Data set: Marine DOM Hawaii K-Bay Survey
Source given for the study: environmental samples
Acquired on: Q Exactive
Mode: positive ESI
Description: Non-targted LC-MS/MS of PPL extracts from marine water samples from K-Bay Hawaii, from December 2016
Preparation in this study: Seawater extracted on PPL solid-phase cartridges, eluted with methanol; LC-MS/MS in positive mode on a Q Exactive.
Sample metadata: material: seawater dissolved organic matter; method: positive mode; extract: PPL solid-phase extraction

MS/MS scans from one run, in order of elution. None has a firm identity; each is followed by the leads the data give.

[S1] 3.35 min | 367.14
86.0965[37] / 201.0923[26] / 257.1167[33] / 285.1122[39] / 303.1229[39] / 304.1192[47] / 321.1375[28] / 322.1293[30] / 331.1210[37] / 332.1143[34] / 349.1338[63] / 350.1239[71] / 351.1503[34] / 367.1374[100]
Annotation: Likely metal adduct ion. (p = 0.66)

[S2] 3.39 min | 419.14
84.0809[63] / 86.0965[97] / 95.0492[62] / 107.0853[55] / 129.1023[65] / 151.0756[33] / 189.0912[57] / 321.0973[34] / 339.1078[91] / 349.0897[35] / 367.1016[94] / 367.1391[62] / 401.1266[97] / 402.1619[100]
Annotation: Low-mass fragments fit 129.1023 C6H13N2O+, 107.0853 C8H11+, 95.0492 C6H7O+, 86.0965 C5H12N+, 84.0809 C5H10N+. Often a marker: 86.0965 (leucine or isoleucine immonium), 84.0809 (lysine or pipecolate immonium); isomers are possible.

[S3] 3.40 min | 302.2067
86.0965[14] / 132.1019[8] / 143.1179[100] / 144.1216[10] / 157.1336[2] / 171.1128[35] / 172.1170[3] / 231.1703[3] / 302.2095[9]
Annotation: Low-mass fragments fit 171.1128 C8H15N2O2+, 143.1179 C7H15N2O+, 132.1019 C6H14NO2+, 86.0965 C5H12N+.

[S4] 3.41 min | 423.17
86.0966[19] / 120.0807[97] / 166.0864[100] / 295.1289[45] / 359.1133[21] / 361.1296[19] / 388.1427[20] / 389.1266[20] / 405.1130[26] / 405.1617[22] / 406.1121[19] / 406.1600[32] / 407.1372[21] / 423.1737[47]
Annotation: Low-mass fragments fit 120.0807 C8H10N+, 86.0966 C5H12N+. Often a marker: 120.0807 (phenylalanine immonium), 86.0966 (leucine or isoleucine immonium); isomers are possible.

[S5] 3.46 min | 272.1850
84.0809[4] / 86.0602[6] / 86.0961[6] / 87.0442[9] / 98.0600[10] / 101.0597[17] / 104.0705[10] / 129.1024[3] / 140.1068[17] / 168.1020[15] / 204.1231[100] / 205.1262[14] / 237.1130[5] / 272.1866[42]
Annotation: Low-mass fragments fit 140.1068 C8H14NO+, 104.0705 C4H10NO2+, 101.0597 C5H9O2+, 98.0600 C5H8NO+, 87.0442 C4H7O2+, 86.0961 C5H12N+, 86.0602 C4H8NO+.

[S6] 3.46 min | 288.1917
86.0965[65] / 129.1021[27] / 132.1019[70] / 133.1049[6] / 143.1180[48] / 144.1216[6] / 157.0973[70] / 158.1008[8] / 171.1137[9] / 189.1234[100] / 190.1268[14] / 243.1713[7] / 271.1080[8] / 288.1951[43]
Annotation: Low-mass fragments fit 157.0973 C7H13N2O2+, 143.1180 C7H15N2O+, 132.1019 C6H14NO2+, 129.1021 C6H13N2O+, 86.0965 C5H12N+. Often a marker: 86.0965 (leucine or isoleucine immonium); isomers are possible.

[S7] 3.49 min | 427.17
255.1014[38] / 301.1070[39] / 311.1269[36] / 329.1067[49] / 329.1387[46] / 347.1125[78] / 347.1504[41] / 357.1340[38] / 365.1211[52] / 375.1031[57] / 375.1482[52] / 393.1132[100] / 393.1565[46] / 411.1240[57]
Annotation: Unknown.

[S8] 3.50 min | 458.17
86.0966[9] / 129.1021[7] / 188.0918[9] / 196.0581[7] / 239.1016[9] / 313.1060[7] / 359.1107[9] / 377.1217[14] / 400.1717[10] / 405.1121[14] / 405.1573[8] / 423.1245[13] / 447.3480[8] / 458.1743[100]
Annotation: Low-mass fragments fit 129.1021 C6H13N2O+, 86.0966 C5H12N+. Often a marker: 86.0966 (leucine or isoleucine immonium); isomers are possible.

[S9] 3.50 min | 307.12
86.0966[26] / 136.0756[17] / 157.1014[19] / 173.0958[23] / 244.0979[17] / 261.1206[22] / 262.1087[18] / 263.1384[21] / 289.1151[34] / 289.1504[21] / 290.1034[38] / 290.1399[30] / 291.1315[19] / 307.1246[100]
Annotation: Low-mass fragments fit 157.1014 C12H13+, 136.0756 C8H10NO+, 86.0966 C5H12N+. Often a marker: 136.0756 (tyrosine immonium), 86.0966 (leucine or isoleucine immonium); isomers are possible.

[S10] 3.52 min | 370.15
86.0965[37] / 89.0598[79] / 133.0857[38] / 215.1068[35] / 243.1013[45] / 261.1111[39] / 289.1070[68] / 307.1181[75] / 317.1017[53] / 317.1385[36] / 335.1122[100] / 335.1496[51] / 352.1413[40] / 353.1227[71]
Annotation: Low-mass fragments fit 133.0857 C6H13O3+, 89.0598 C4H9O2+, 86.0965 C5H12N+. Often a marker: 133.0857 (polyethylene glycol unit), 89.0598 (polyethylene glycol unit), 86.0965 (leucine or isoleucine immonium); isomers are possible.

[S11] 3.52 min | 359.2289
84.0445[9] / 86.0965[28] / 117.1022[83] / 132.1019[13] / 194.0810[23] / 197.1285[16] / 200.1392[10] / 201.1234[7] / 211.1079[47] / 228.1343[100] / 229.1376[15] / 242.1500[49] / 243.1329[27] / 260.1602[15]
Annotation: Low-mass fragments fit 132.1019 C6H14NO2+, 117.1022 C5H13N2O+, 86.0965 C5H12N+, 84.0445 C4H6NO+. Often a marker: 86.0965 (leucine or isoleucine immonium); isomers are possible.

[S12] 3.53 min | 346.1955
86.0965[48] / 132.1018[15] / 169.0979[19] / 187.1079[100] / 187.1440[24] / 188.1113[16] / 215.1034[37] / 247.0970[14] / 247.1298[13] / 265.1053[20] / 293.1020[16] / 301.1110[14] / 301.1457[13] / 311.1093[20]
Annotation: Low-mass fragments fit 132.1018 C6H14NO2+, 86.0965 C5H12N+. Often a marker: 86.0965 (leucine or isoleucine immonium); isomers are possible.

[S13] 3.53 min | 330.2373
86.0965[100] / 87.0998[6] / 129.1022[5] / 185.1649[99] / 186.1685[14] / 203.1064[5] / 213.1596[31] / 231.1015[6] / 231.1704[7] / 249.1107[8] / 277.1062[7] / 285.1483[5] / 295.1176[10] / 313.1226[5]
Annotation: Low-mass fragments fit 129.1022 C6H13N2O+, 86.0965 C5H12N+. Often a marker: 86.0965 (leucine or isoleucine immonium); isomers are possible.

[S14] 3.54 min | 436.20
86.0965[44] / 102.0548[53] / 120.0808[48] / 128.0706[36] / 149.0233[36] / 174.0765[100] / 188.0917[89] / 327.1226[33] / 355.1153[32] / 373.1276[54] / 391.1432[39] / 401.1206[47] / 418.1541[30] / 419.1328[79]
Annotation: Low-mass fragments fit 128.0706 C6H10NO2+, 120.0808 C8H10N+, 102.0548 C4H8NO2+, 86.0965 C5H12N+. Often a marker: 120.0808 (phenylalanine immonium), 86.0965 (leucine or isoleucine immonium); isomers are possible.

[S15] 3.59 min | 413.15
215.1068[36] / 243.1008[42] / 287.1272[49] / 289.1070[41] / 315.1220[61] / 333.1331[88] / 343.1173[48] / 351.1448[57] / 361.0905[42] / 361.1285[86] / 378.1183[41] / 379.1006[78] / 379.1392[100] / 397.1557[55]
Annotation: Likely metal adduct ion. (p = 0.57)
